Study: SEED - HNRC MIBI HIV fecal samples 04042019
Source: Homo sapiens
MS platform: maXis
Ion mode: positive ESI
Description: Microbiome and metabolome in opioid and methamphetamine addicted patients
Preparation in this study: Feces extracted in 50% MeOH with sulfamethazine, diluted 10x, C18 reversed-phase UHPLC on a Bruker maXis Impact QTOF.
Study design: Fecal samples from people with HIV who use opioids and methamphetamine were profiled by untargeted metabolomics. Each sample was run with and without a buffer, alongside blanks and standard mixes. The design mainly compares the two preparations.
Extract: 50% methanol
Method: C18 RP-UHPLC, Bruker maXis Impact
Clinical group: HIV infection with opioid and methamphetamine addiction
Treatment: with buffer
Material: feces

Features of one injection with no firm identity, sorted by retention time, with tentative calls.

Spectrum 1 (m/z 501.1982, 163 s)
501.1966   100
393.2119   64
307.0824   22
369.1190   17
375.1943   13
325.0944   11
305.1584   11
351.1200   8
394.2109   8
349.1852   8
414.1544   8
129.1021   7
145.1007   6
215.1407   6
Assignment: No confident formula. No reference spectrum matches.

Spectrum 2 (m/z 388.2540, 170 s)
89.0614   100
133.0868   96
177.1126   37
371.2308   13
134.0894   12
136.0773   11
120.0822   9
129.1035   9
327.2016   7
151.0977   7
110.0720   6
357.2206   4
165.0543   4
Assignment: Ion formula C16H38NO9+; adduct and structure open. Class: Organooxygen compounds. A better scan would help confirm this. Confidence 0.97.
Assigned peaks: 371.2308 C16H35O9+; 177.1126 C8H17O4+; 151.0977 C6H15O4+

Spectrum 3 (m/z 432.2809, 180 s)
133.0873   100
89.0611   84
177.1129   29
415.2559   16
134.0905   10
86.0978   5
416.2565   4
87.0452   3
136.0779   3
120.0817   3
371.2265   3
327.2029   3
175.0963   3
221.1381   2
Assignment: Tentatively Nonaethylene glycol, OCCOCCOCCOCCOCCOCCOCCOCCOCCO (C18H38O10, [M+NH4]+). This ion alone may not settle the call. Confidence 0.57.
Assigned peaks: 415.2559 C18H39O10+; 177.1129 C8H17O4+; 89.0611 C4H9O2+

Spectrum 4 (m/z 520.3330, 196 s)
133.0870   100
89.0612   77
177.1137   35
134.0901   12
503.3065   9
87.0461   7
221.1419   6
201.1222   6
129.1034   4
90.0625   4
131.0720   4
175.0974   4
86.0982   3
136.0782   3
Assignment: Likely undecaethylene glycol, OCCOCCOCCOCCOCCOCCOCCOCCOCCOCCOCCO (C22H46O12, [M+NH4]+). A better scan would help confirm this. Confidence 0.76.
Possible structures for C22H46O12 [M+NH4]+ (probability): undecaethylene glycol, OCCOCCOCCOCCOCCOCCOCCOCCOCCOCCOCCO: 0.76; CCOC(O)COCCOCCOCCOCCOCCOCCOCCOCCOCCO: 0.06; none of these: 0.18
Assigned peaks: 177.1137 C8H17O4+ (*CCOCCOCCOCCO); 131.0720 C6H11O3+; 89.0612 C4H9O2+ (*CCOCCO)

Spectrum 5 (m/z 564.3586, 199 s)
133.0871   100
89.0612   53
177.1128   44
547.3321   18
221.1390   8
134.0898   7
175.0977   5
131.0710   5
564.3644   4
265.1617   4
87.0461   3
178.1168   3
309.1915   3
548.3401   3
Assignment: [M+NH4]+ of C24H50O13: dodecaethylene glycol, OCCOCCOCCOCCOCCOCCOCCOCCOCCOCCOCCOCCO. Class: Organooxygen compounds. A better scan would help confirm this. Confidence 0.91.
Possible structures for C24H50O13 [M+NH4]+ (probability): dodecaethylene glycol, OCCOCCOCCOCCOCCOCCOCCOCCOCCOCCOCCOCCO: 0.91; none of these: 0.09
Assigned peaks: 564.3644 precursor; 221.1390 C10H21O5+ (*CCOCCOCCOCCOCCO); 177.1128 C8H17O4+ (*CCOCCOCCOCCO); 175.0977 C8H15O4+; 131.0710 C6H11O3+; 89.0612 C4H9O2+ (*CCOCCO)

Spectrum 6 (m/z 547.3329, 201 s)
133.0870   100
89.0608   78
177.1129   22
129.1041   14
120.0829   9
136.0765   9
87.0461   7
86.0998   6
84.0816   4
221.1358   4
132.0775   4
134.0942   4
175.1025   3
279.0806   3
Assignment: By mass alone: 136.0765 C8H10NO+, 89.0608 C4H9O2+. Often a marker: 89.0608 (polyethylene glycol unit); isomers are possible. No confident formula. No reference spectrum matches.

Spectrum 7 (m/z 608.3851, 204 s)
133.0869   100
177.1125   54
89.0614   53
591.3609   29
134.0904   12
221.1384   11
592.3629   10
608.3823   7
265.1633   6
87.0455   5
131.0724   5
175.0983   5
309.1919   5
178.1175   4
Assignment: Likely HO-PEG13-OH, OCCOCCOCCOCCOCCOCCOCCOCCOCCOCCOCCOCCOCCO (C26H54O14, [M+NH4]+). Class: Organooxygen compounds. A better scan would help confirm this. Confidence 0.89.
Possible structures for C26H54O14 [M+NH4]+ (probability): HO-PEG13-OH, OCCOCCOCCOCCOCCOCCOCCOCCOCCOCCOCCOCCOCCO: 0.89; none of these: 0.11
Assigned peaks: 608.3823 precursor; 591.3609 C26H55O14+; 309.1919 C14H29O7+ (*CCOCCOCCOCCOCCOCCOCCO); 177.1125 C8H17O4+ (*CCOCCOCCOCCO); 175.0983 C8H15O4+; 87.0455 C4H7O2+

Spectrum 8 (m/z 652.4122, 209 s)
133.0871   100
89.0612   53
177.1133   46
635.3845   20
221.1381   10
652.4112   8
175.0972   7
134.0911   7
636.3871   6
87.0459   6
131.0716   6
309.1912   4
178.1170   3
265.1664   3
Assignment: Likely HO-PEG14-OH, OCCOCCOCCOCCOCCOCCOCCOCCOCCOCCOCCOCCOCCOCCO (C28H58O15, [M+NH4]+). A better scan would help confirm this. Confidence 0.76.
Possible structures for C28H58O15 [M+NH4]+ (probability): HO-PEG14-OH, OCCOCCOCCOCCOCCOCCOCCOCCOCCOCCOCCOCCOCCOCCO: 0.76; none of these: 0.24
Assigned peaks: 652.4112 precursor; 177.1133 C8H17O4+ (*CCOCCOCCOCCO); 175.0972 C8H15O4+; 131.0716 C6H11O3+

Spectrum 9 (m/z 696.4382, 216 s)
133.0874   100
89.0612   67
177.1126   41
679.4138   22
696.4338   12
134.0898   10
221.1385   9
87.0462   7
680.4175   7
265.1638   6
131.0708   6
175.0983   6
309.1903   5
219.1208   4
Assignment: Tentatively HO-PEG15-OH, OCCOCCOCCOCCOCCOCCOCCOCCOCCOCCOCCOCCOCCOCCOCCO (C30H62O16, [M+NH4]+). A better scan would help confirm this. Confidence 0.65.
Possible structures for C30H62O16 [M+NH4]+ (probability): HO-PEG15-OH, OCCOCCOCCOCCOCCOCCOCCOCCOCCOCCOCCOCCOCCOCCOCCO: 0.65; none of these: 0.35
Assigned peaks: 696.4338 precursor; 679.4138 C30H63O16+; 177.1126 C8H17O4+; 175.0983 C8H15O4+; 131.0708 C6H11O3+; 89.0612 C4H9O2+

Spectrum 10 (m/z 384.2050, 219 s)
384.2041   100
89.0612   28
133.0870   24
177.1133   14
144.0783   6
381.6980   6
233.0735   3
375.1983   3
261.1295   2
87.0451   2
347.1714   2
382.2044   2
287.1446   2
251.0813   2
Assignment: By mass alone: 87.0451 C4H7O2+. No confident formula. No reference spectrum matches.

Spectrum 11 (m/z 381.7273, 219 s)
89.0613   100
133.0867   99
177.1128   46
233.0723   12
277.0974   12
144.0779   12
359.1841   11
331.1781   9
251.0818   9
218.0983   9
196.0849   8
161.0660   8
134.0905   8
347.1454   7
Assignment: By mass alone: 144.0779 C5H10N3O2+. No confident formula. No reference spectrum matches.

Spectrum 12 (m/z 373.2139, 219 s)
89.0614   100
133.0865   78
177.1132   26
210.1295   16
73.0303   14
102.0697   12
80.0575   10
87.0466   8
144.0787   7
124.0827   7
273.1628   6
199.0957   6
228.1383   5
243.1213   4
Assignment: Likely magnesium adduct ion: MgC17H35NO4S+. Confidence 0.54.

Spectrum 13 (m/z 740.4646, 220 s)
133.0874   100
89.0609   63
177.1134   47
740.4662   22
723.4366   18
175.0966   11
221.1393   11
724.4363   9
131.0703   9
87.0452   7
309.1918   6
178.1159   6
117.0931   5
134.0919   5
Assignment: Tentatively HO-PEG16-OH, OCCOCCOCCOCCOCCOCCOCCOCCOCCOCCOCCOCCOCCOCCOCCOCCO (C32H66O17, [M+NH4]+). Class: Organooxygen compounds. Confidence 0.68.
Possible structures for C32H66O17 [M+NH4]+ (probability): HO-PEG16-OH, OCCOCCOCCOCCOCCOCCOCCOCCOCCOCCOCCOCCOCCOCCOCCOCCO: 0.68; none of these: 0.32
Assigned peaks: 740.4662 precursor; 724.4363 C31H66NO17+; 309.1918 C14H29O7+; 221.1393 C10H21O5+; 177.1134 C8H17O4+; 175.0966 C8H15O4+; 131.0703 C6H11O3+; 89.0609 C4H9O2+; 87.0452 C4H7O2+

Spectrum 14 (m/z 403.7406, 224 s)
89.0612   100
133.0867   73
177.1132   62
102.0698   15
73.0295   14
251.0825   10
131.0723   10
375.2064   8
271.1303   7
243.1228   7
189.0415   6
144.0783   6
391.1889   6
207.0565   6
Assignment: By mass alone: 73.0295 C3H5O2+. No confident formula. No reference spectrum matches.

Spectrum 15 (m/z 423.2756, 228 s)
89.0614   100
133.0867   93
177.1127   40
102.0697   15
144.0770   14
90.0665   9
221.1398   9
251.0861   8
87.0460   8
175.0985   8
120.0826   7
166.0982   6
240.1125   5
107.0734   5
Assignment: By mass alone: 166.0982 C8H12N3O+, 144.0770 C5H10N3O2+. No confident formula. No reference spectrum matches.

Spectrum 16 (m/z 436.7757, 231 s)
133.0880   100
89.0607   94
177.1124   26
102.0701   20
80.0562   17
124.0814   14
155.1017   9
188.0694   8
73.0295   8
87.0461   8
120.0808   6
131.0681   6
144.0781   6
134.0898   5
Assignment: By mass alone: 89.0607 C4H9O2+, 73.0295 C3H5O2+. Often a marker: 89.0607 (polyethylene glycol unit); isomers are possible. No confident formula. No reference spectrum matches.

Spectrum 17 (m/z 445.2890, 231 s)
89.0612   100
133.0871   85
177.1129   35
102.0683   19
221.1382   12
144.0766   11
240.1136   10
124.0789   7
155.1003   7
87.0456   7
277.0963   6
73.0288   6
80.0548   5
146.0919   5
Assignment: By mass alone: 73.0288 C3H5O2+. No confident formula. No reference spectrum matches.

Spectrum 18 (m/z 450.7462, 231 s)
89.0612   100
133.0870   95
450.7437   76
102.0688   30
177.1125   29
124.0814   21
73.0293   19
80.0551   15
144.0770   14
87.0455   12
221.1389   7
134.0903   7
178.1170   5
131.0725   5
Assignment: By mass alone: 144.0770 C5H10N3O2+, 73.0293 C3H5O2+. No confident formula. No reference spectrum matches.

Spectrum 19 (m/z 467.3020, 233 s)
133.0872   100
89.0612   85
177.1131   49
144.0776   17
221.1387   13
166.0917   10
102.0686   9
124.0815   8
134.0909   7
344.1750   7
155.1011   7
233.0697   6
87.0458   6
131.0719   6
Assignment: Ion C27H39N4O3+, likely [M+H]+ of C27H38N4O3; structure open. Class: Carboxylic acids and derivatives. A better scan would help confirm this. Confidence 0.76.
Possible structures for C27H38N4O3 [M+H]+ (probability): CC(C)C(C(=O)NC(Cc1ccccc1)CC(O)C(N)Cc1ccccc1)N1CCCNC1=O: 0.40; none of these: 0.60
Assigned peaks: 144.0776 C5H10N3O2+; 131.0719 C6H11O3+

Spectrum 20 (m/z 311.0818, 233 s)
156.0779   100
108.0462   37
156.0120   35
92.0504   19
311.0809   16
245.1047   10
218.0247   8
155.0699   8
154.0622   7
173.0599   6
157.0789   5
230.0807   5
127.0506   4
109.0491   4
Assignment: Likely Sulfadimethoxine, COc1cc(NS(=O)(=O)c2ccc(N)cc2)nc(OC)n1 (C12H14N4O4S, [M+H]+). Class: Benzene and substituted derivatives. Confidence 0.79.
Possible structures for C12H14N4O4S [M+H]+ (probability): Sulfadimethoxine, COc1cc(NS(=O)(=O)c2ccc(N)cc2)nc(OC)n1: 0.79; sulphamoprine, COc1cc(OC)nc(NS(=O)(=O)c2ccc(N)cc2)n1: 0.09; Sulfadoxine, COc1ncnc(NS(=O)(=O)c2ccc(N)cc2)c1OC: 0.05; none of these: 0.07
Assigned peaks: 311.0809 precursor; 245.1047 C12H13N4O2+; 218.0247 C6H8N3O4S+ (*S(=O)(=O)Nc1cc(OC)nc(OC)n1); 156.0779 C6H10N3O2+ (*Nc1cc(OC)nc(OC)n1); 156.0120 C6H6NO2S+ (*S(=O)(=O)c1ccc(N)cc1); 154.0622 C6H8N3O2+ (*Nc1cc(OC)nc(OC)n1); 127.0506 C5H7N2O2+; 92.0504 C6H6N+ (*c1ccc(N)cc1)

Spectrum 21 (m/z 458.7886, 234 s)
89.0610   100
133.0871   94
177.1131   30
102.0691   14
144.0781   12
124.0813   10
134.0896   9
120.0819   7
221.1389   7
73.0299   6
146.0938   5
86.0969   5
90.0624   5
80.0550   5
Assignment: By mass alone: 120.0819 C8H10N+, 86.0969 C5H12N+. No confident formula. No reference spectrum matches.

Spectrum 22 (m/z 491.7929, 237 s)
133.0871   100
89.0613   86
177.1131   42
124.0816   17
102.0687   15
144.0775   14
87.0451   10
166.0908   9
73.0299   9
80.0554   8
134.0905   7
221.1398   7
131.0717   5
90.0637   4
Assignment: By mass alone: 144.0775 C5H10N3O2+, 87.0451 C4H7O2+. No confident formula. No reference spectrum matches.

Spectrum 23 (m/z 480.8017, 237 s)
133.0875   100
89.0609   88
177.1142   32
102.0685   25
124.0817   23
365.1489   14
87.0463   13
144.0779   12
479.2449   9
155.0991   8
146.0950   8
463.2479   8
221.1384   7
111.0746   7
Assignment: By mass alone: 89.0609 C4H9O2+. Often a marker: 89.0609 (polyethylene glycol unit); isomers are possible. No confident formula. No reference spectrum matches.

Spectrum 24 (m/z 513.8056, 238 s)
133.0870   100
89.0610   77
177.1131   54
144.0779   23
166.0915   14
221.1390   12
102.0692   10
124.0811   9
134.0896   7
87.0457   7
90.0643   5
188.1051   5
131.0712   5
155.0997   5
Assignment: By mass alone: 144.0779 C5H10N3O2+. No confident formula. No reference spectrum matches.

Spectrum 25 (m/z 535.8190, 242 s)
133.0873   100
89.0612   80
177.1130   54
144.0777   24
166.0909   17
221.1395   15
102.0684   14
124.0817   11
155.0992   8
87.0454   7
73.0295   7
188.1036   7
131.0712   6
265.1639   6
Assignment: By mass alone: 144.0777 C5H10N3O2+, 131.0712 C6H11O3+, 73.0295 C3H5O2+. No confident formula. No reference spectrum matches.

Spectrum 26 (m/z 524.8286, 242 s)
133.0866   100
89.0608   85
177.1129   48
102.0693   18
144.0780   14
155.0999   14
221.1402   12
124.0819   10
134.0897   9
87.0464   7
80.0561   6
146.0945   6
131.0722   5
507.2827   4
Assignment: By mass alone: 89.0608 C4H9O2+. Often a marker: 89.0608 (polyethylene glycol unit); isomers are possible. No confident formula. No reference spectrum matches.

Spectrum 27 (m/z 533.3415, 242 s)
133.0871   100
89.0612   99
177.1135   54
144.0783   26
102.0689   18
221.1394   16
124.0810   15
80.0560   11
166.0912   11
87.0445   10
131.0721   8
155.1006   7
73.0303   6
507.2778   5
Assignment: By mass alone: 87.0445 C4H7O2+. No confident formula. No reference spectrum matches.

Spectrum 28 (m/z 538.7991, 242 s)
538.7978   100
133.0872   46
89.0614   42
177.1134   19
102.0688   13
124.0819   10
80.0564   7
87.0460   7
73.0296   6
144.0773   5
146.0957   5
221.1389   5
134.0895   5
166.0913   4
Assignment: By mass alone: 144.0773 C5H10N3O2+. No confident formula. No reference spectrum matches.

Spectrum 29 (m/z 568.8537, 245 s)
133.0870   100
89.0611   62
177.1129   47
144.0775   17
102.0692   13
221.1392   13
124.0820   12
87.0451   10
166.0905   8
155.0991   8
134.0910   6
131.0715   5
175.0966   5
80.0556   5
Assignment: By mass alone: 144.0775 C5H10N3O2+, 131.0715 C6H11O3+, 87.0451 C4H7O2+. No confident formula. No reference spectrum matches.
